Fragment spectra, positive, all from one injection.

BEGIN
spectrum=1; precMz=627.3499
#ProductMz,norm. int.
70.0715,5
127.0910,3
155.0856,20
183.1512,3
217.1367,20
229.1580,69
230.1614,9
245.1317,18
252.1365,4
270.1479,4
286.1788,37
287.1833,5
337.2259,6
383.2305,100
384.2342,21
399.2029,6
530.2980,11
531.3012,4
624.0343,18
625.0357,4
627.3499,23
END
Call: Likely Isoleucine, L-prolyl-phenylalanyl-prolylglycyl-prolyl-, CCC(C)C(NC(=O)C1CCCN1C(=O)CNC(=O)C1CCCN1C(=O)C(Cc1ccccc1)NC(=O)C1CCCN1)C(=O)O or a close isomer (C32H46N6O7, [M+H]+). Class: Polypeptides. Confidence 0.70. Retention 209 s.
Annotated peaks: 155.0856 C12H11+; 229.1580 C16H21O+; 245.1317 C19H17+; 270.1479 C17H20NO2+; 399.2029 C21H27N4O4+; 530.2980 C27H40N5O6+ (C5H7NO lost); 627.3499 C32H47N6O7+ (precursor)
Possible structures for C32H46N6O7 [M+H]+ (probability): Isoleucine, L-prolyl-phenylalanyl-prolylglycyl-prolyl-, CCC(C)C(NC(=O)C1CCCN1C(=O)CNC(=O)C1CCCN1C(=O)C(Cc1ccccc1)NC(=O)C1CCCN1)C(=O)O 70%; CC(C)CC(NC(=O)C1CCCN1C(=O)CNC(=O)C1CCCN1C(=O)C(Cc1ccccc1)NC(=O)C1CCCN1)C(=O)O (in silico) 3%; none of these 27%

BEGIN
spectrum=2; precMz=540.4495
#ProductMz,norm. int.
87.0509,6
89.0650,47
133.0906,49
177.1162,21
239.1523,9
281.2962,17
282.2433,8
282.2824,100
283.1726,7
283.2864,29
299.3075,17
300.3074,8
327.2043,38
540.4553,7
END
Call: Best ion formula, uncertain: C28H62NO8+. Some main peaks are unassigned, so the spectrum may be mixed. Retention 412 s.

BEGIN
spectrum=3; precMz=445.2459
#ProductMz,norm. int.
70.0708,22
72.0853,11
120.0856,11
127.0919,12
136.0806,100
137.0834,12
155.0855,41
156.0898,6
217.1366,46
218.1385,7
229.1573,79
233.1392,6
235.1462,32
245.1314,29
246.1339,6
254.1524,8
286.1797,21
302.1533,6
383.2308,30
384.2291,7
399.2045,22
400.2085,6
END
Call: Neutral losses: C2H6O to 399.2045. No formula scored well. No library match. Retention 229 s.

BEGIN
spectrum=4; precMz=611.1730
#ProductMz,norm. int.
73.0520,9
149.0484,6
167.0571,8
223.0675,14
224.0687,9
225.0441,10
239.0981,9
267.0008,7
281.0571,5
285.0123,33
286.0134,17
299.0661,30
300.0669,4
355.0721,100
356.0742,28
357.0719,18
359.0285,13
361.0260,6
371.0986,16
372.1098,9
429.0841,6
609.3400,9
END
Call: Reads as siloxane background ion. Confidence 0.95. Retention 461 s.

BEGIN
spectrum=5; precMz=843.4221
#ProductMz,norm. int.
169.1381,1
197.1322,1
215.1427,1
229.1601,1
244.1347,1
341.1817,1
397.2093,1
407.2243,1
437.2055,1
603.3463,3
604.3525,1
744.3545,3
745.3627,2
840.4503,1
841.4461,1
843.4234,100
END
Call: Likely formula C38H60N8O12 ([M+Na]+, ion C38H60N8NaO12+). Another ion of the same compound would help confirm this. Confidence 0.82. Retention 216 s.
Annotated peaks: 197.1322 C15H17+; 215.1427 C15H19O+; 229.1601 C16H21O+; 843.4234 C38H60N8NaO12+ (precursor)

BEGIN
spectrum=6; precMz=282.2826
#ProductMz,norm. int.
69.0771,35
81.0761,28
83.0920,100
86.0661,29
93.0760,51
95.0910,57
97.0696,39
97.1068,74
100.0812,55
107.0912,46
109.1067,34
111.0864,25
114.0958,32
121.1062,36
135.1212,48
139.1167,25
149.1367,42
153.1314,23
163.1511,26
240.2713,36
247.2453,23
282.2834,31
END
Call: Best ion formula, uncertain: C18H36NO+. This scan alone may not settle the call. Some main peaks are unassigned, so the spectrum may be mixed. Retention 418 s.

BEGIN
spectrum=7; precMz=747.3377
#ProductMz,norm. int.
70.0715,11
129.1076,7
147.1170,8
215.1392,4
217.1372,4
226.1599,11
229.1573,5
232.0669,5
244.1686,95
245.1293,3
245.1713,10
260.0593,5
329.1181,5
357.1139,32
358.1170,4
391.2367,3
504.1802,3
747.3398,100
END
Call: Best ion formula, uncertain: C30H51N8O12S+. This spectrum alone may not be enough to confirm it. Confidence 0.57. Retention 214 s.
Annotated peaks: 147.1170 C11H15+; 215.1392 C10H19N2O3+; 217.1372 C10H21N2OS+; 226.1599 C16H20N+; 747.3398 C30H51N8O12S+ (precursor)

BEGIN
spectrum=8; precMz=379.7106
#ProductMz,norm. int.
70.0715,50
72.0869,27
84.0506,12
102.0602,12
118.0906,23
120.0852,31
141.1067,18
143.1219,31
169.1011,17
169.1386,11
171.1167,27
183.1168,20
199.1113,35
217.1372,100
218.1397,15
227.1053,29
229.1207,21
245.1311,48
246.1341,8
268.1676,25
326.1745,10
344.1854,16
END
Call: No formula scored well. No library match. Retention 211 s.

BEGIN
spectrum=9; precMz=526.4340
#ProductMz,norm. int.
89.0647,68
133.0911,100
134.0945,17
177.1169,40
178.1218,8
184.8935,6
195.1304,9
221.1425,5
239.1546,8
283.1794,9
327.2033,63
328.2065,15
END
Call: Best ion formula, uncertain: C27H60NO8+. This spectrum alone may not be enough to confirm it. Some main peaks are unassigned, so the spectrum may be mixed. Retention 393 s.

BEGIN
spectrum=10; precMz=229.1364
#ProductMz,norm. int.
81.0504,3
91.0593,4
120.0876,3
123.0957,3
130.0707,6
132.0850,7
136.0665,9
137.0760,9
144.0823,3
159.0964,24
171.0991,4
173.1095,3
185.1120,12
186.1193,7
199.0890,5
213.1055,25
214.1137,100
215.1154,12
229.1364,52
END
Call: Candidate ion formulas, none certain: C11H21N2OS+ 0.21. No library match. Retention 260 s.

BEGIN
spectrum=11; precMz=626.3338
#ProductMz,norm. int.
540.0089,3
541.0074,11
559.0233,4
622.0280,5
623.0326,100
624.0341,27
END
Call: Best ion formula, uncertain: C31H44N7O7+. Some main peaks are unassigned, so the spectrum may be mixed. Retention 259 s.

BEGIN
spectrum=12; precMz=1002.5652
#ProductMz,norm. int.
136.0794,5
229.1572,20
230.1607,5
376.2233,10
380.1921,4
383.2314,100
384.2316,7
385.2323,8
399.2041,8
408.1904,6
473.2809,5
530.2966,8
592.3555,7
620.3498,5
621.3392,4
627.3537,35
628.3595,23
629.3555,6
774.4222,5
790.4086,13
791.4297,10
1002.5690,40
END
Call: Likely formula C52H75N9O11 ([M+H]+, ion C52H76N9O11+). Confidence 0.87. Retention 236 s.

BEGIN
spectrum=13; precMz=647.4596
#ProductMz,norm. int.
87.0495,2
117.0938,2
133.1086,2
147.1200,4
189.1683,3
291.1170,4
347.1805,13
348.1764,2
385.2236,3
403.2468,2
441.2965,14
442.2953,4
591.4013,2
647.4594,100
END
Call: Ion formula C42H64O3P+; adduct and structure open. This scan alone may not settle the call. Retention 461 s.

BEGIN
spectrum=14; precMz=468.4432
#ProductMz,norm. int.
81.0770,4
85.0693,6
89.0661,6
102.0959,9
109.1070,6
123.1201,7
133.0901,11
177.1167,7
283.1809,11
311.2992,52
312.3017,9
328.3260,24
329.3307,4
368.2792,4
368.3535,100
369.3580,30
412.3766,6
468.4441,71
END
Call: Ion formula C29H58NO3+; adduct and structure open. This scan alone may not settle the call. Retention 377 s.

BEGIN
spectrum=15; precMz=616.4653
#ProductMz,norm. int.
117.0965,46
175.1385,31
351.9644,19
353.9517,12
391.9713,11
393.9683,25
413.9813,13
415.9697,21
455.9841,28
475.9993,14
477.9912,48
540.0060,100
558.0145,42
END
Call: Ion formula C30H66NO11+; adduct and structure open. This scan alone may not settle the call. Some main peaks are unassigned, so the spectrum may be mixed. Retention 295 s.

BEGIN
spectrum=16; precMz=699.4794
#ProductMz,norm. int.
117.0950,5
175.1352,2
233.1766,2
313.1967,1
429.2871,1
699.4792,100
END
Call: Reads as siloxane background ion. This scan alone may not settle the call. Confidence 0.83. Retention 444 s.

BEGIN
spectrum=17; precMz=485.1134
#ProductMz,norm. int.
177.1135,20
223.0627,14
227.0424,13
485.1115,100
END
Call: Best ion formula, uncertain: C23H21F3N2NaO3S+. Another ion of the same compound would help confirm this. Confidence 0.88. Retention 400 s.

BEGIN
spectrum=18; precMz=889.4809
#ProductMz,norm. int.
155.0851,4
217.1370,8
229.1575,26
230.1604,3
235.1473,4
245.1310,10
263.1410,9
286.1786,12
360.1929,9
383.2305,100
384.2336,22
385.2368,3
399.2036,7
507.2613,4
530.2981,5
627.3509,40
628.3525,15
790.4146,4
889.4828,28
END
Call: [M+H]+ of C46H64N8O10; a weak lead is CCC(C)C(NC(=O)C1CCCN1C(=O)CNC(=O)C1CCCN1C(=O)C(Cc1ccccc1)NC(=O)C1CCCN1C(=O)C(Cc1ccc(O)cc1)NC(=O)C(N)C(C)C)C(=O)O or something close to it. Confidence 0.51. Retention 229 s.
Annotated peaks: 235.1473 C18H19+; 263.1410 C14H19N2O3+; 889.4828 C46H65N8O10+ (precursor)
Possible structures for C46H64N8O10 [M+H]+ (probability): CCC(C)C(NC(=O)C1CCCN1C(=O)CNC(=O)C1CCCN1C(=O)C(Cc1ccccc1)NC(=O)C1CCCN1C(=O)C(Cc1ccc(O)cc1)NC(=O)C(N)C(C)C)C(=O)O 38%; none of these 62%

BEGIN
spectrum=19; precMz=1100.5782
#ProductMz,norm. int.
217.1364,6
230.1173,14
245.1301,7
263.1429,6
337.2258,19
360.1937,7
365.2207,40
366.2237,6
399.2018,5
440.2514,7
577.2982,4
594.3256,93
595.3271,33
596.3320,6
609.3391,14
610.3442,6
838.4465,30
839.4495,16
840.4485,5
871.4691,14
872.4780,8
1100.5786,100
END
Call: Ion formula C55H78N11O13+; adduct and structure open. Class: Carboxylic acids and derivatives. Confidence 0.98. Retention 220 s.
Annotated peaks: 230.1173 C14H16NO2+; 263.1429 C19H19O+; 1100.5786 C55H78N11O13+ (precursor)

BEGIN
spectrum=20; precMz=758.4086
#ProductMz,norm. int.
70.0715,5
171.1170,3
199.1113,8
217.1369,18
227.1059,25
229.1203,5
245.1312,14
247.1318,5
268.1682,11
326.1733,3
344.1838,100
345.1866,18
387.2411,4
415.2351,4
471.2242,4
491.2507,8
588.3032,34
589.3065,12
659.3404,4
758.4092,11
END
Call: Likely formula C37H55N7O10 ([M+H]+, ion C37H56N7O10+). Confidence 0.88. Retention 212 s.
Annotated peaks: 199.1113 C14H15O+; 245.1312 C19H17+; 758.4092 C37H56N7O10+ (precursor)
Possible structures for C37H55N7O10 [M+H]+ (probability): CC(NC(=O)C(N)C(C)C)C(=O)N1CCCC1C(=O)NC(Cc1ccccc1)C(=O)N1CCCC1C(=O)NC(CCC(=O)O)C(=O)NC(C(=O)O)C(C)C (in silico) 22%; none of these 78%

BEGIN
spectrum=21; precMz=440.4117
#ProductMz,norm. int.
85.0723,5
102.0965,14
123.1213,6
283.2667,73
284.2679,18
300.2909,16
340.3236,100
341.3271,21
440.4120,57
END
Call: Ion formula C27H54NO3+; adduct and structure open. This scan alone may not settle the call. Retention 352 s.

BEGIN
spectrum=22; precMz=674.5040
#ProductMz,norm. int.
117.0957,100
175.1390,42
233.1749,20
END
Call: Ion formula C33H72NO12+; adduct and structure open. This scan alone may not settle the call. Some main peaks are unassigned, so the spectrum may be mixed. Retention 308 s.

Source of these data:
Organism or sample type: Staphylococcus aureus
Instrument: maXis
Study design: Untargeted metabolomics of Staphylococcus aureus grown in cation-adjusted Mueller-Hinton broth (CA-MHB) as part of an antimicrobial resistance metabolomics project.
Preparation in this study: Untargeted reversed-phase C18 HRLC-MS/MS on a maXis instrument.
Medium: CA-MHB
Method: RP-C18 untargeted HRLC-MS/MS, maXis
Title: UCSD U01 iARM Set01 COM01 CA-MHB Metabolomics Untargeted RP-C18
Keywords: UCSD U01
MassIVE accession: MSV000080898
